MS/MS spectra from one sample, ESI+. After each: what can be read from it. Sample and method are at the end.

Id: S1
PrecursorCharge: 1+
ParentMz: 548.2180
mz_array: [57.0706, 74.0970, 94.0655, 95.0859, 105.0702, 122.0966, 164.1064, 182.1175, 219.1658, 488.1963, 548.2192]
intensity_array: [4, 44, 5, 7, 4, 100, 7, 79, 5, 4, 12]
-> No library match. No confident formula. By mass alone: 122.0966 C8H12N+, 95.0859 C7H11+, 74.0970 C4H12N+. Elutes at 6.5 min.

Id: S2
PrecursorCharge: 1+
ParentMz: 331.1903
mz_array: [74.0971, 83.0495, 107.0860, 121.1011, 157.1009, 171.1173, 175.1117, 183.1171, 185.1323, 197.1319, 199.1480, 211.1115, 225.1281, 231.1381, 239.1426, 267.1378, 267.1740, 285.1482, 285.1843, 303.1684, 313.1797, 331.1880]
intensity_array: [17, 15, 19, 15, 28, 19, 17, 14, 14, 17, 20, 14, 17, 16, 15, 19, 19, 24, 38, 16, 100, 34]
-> Peaks explained: 267.1378 C18H19O2+, 199.1480 C15H19+, 157.1009 C12H13+, 107.0860 C8H11+. Composition C20H27O4+; not identified further. Confidence 1.00. Elutes at 6.5 min.

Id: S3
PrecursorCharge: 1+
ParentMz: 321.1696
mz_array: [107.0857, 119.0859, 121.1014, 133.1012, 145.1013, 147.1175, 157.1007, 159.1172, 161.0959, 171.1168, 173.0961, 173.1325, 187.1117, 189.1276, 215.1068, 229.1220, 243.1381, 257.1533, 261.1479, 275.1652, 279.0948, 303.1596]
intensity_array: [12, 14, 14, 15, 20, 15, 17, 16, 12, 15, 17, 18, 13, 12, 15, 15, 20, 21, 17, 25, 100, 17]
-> Ion C18H25O5+, likely [M+H]+ of C18H24O5; structure open. Confidence 0.84. Elutes at 6.6 min.

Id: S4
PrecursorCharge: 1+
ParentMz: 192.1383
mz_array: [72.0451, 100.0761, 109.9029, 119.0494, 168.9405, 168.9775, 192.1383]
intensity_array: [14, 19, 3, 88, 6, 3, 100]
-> Assigned ions: 119.0494 C8H7O+, 100.0761 C5H10NO+, 72.0451 C3H6NO+. Likely DEET, CCN(CC)C(=O)c1cccc(C)c1 (C12H17NO, [M+H]+). Class: Benzene and substituted derivatives. Confidence 0.81. Elutes at 6.6 min.
Chance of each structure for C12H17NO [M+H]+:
  DEET, CCN(CC)C(=O)c1cccc(C)c1: 0.81
  N,N-diethyl-4-methylbenzamide, CCN(CC)C(=O)c1ccc(C)cc1: 0.07
  none of these: 0.12

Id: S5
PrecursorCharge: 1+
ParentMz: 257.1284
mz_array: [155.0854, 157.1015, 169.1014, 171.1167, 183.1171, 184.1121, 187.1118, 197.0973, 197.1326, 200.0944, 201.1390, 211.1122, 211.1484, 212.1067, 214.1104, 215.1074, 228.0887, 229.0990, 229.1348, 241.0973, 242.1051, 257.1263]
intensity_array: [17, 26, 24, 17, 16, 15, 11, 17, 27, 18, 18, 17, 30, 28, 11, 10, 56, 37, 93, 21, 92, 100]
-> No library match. No confident formula. Mass differences fit CO to 229.1348, CH3NO to 212.1067. By mass alone: 169.1014 C13H13+, 157.1015 C12H13+. Elutes at 6.6 min.

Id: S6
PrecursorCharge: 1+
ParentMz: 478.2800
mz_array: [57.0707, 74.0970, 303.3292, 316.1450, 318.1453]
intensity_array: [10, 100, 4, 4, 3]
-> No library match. Formula candidates: C26H40NO7+ 0.44. By mass alone: 74.0970 C4H12N+. Elutes at 6.7 min.

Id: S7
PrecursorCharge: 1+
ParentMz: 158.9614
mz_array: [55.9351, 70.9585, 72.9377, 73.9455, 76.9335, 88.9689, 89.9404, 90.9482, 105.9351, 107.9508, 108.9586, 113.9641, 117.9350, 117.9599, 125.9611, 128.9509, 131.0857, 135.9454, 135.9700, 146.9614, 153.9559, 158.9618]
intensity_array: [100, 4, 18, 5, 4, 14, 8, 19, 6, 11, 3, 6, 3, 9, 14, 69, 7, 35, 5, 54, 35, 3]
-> Reads as inorganic or metal-containing ion. Confidence 0.80. Elutes at 6.7 min.

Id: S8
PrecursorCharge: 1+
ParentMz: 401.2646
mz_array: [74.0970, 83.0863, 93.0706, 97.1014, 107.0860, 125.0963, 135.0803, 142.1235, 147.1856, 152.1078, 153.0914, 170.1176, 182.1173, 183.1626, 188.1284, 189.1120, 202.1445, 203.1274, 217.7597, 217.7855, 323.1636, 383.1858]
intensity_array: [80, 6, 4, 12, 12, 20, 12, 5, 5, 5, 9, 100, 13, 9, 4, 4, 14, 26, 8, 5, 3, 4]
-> Main product ions: 203.1274 C10H19O4+, 202.1445 C10H20NO3+, 182.1173 C10H16NO2+, 170.1176 C9H16NO2+, 125.0963 C8H13O+, 74.0970 C4H12N+. Ion formula probably C20H37N2O6+. Confidence 0.51. Elutes at 6.7 min.

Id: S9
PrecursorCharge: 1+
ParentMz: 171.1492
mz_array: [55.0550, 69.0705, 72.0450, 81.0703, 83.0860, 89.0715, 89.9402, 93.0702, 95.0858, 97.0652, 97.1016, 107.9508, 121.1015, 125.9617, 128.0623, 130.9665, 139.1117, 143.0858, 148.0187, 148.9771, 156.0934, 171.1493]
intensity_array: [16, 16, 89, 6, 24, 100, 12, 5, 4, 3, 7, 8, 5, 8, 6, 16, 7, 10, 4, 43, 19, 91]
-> Peaks explained: 97.1016 C7H13+, 89.0715 C3H9N2O+, 83.0860 C6H11+, 72.0450 C3H6NO+, 69.0705 C5H9+, 55.0550 C4H7+. Tentatively 3-Cyclohexyl-1,1-dimethylurea, CN(C)C(=O)NC1CCCCC1 (C9H18N2O, [M+H]+). Confidence 0.54. Elutes at 6.8 min.
Chance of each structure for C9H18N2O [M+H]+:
  3-Cyclohexyl-1,1-dimethylurea, CN(C)C(=O)NC1CCCCC1: 0.54
  none of these: 0.46

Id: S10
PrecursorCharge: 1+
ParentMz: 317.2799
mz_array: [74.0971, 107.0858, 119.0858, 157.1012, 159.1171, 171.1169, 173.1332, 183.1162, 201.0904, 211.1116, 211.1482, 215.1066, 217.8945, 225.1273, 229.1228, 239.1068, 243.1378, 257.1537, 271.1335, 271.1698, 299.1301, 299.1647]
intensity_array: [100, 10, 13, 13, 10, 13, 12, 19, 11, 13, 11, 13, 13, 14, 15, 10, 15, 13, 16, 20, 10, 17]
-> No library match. Formula candidates: C17H37N2O3+ 0.26. By mass alone: 107.0858 C8H11+, 74.0971 C4H12N+. Elutes at 6.8 min.

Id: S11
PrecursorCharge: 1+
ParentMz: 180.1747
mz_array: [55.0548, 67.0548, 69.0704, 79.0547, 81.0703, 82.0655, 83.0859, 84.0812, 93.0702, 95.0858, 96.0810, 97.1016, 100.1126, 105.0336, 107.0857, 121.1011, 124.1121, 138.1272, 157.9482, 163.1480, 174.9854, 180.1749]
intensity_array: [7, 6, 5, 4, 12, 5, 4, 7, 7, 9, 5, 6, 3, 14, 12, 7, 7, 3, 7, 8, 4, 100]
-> Fragments: 163.1480 C12H19+, 121.1011 C9H13+, 107.0857 C8H11+, 95.0858 C7H11+, 81.0703 C6H9+, 55.0548 C4H7+. Composition C12H22N+; not identified further. May be an in-source fragment. Confidence 1.00. Elutes at 6.8 min.

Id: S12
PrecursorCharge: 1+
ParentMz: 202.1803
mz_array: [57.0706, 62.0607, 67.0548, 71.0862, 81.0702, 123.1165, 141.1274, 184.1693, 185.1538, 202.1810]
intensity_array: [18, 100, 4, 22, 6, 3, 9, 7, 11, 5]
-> Main product ions: 185.1538 C11H21O2+, 71.0862 C5H11+, 62.0607 C2H8NO+, 57.0706 C4H9+. Tentatively N-(2-hydroxyethyl)nonanamide, CCCCCCCCC(=O)NCCO (C11H23NO2, [M+H]+). Class: Organonitrogen compounds. Confidence 0.68. Elutes at 6.8 min.
Chance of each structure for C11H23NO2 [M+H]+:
  N-(2-hydroxyethyl)nonanamide, CCCCCCCCC(=O)NCCO: 0.68
  none of these: 0.32

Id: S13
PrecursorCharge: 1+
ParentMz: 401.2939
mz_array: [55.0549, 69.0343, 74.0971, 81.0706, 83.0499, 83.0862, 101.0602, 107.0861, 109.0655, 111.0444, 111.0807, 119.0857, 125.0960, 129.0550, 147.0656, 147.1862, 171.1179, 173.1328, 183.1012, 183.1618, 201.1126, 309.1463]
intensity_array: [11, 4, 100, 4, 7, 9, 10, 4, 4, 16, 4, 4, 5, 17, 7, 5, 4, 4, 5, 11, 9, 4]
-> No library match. No confident formula. By mass alone: 129.0550 C6H9O3+, 111.0444 C6H7O2+, 101.0602 C5H9O2+, 83.0862 C6H11+, 74.0971 C4H12N+. Elutes at 6.8 min.

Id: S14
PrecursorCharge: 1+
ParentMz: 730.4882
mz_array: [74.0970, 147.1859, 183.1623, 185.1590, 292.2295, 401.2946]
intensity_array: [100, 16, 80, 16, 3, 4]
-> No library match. Formula candidates: C42H68NO9+ 0.27. By mass alone: 74.0970 C4H12N+. Elutes at 6.8 min.

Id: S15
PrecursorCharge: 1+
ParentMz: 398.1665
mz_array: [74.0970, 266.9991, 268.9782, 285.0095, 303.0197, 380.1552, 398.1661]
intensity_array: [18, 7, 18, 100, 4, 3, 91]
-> Reads as siloxane background ion. Confidence 0.95. Elutes at 6.9 min.

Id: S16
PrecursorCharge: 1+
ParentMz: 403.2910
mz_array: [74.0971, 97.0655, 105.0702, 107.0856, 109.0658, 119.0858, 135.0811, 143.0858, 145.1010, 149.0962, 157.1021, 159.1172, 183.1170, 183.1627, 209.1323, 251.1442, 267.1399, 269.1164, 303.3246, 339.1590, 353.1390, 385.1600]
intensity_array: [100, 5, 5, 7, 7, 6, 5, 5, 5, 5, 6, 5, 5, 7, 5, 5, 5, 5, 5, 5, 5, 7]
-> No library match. No confident formula. By mass alone: 159.1172 C12H15+, 157.1021 C12H13+, 119.0858 C9H11+, 107.0856 C8H11+, 74.0971 C4H12N+. Elutes at 6.9 min.

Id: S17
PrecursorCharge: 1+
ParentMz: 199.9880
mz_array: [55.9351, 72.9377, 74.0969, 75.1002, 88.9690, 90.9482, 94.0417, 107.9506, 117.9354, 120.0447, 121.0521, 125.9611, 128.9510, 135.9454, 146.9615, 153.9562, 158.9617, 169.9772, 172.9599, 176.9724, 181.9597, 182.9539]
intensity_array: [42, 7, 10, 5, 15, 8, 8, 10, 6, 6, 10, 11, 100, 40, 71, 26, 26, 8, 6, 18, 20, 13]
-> Reads as inorganic or metal-containing ion. Confidence 0.80. Elutes at 6.9 min.

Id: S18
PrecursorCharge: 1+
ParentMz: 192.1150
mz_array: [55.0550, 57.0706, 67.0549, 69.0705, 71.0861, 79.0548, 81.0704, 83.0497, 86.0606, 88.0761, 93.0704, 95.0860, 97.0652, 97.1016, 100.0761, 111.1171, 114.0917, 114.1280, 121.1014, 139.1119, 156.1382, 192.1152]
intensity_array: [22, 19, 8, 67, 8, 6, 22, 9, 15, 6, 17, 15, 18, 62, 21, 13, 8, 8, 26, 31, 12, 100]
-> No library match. No confident formula. Mass differences fit HCl to 156.1382. By mass alone: 139.1119 C9H15O+, 121.1014 C9H13+, 97.1016 C7H13+, 81.0704 C6H9+, 69.0705 C5H9+. Elutes at 6.9 min.

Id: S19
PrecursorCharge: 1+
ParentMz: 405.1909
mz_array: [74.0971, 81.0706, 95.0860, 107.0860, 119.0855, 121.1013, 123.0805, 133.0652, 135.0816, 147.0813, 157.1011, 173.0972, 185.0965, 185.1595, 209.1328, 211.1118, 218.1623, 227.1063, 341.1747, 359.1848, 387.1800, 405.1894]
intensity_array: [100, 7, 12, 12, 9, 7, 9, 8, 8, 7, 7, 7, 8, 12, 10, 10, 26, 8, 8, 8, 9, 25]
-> Fragments: 209.1328 C16H17+, 107.0860 C8H11+, 95.0860 C7H11+. Ion C22H29O7+, likely [M+H]+ of C22H28O7; structure open. Much of the strong signal is not assigned to this ion. Elutes at 6.9 min.

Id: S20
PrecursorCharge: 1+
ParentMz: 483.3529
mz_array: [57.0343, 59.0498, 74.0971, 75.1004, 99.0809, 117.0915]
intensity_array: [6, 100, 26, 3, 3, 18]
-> Likely PPG (8), CC(O)COC(C)COC(C)COC(C)COC(C)COC(C)COC(C)COC(C)CO or a close isomer (C24H50O9, [M+H]+). Class: Organooxygen compounds. Confidence 0.78. Elutes at 7.0 min.
Chance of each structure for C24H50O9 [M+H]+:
  PPG (8), CC(O)COC(C)COC(C)COC(C)COC(C)COC(C)COC(C)COC(C)CO: 0.43
  CC(O)COC(C)COC(C)COC(C)COCC(C)OCC(C)OCC(C)OCC(C)O: 0.06
  none of these: 0.51

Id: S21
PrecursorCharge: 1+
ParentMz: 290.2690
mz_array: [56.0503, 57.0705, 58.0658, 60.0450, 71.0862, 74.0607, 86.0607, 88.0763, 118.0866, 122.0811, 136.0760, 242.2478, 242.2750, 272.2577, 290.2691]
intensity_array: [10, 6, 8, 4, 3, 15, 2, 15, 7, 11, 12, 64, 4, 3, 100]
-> Main product ions: 242.2478 C15H32NO+, 88.0763 C4H10NO+. Ion C16H36NO3+, likely [M+H]+ of C16H35NO3; structure open. Class: Organonitrogen compounds. Confidence 0.89. Elutes at 7.1 min.
Chance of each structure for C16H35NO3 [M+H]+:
  N,N-bis(2-hydroxyethyl)dodecan-1-amine oxide, CCCCCCCCCCCC[N+]([O-])(CCO)CCO: 0.49
  none of these: 0.51

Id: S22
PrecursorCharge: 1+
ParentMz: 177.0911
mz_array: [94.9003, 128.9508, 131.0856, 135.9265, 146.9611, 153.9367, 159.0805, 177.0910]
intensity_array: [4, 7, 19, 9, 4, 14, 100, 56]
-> Ion C11H13O2+, likely [M+H]+ of C11H12O2; structure open. Confidence 0.85. Elutes at 7.1 min.

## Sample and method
Source given for the study: environmental samples
Instrument: Q Exactive HF
Study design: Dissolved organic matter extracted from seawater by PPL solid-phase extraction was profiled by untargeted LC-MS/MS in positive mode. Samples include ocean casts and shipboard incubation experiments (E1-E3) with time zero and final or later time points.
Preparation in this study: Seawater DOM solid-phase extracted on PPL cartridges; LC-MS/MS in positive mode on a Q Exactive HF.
Material: seawater dissolved organic matter
Extract: PPL solid-phase extraction
Setting: incubation experiment E2
Method: LC-MS/MS positive mode, Q Exactive HF
Dataset: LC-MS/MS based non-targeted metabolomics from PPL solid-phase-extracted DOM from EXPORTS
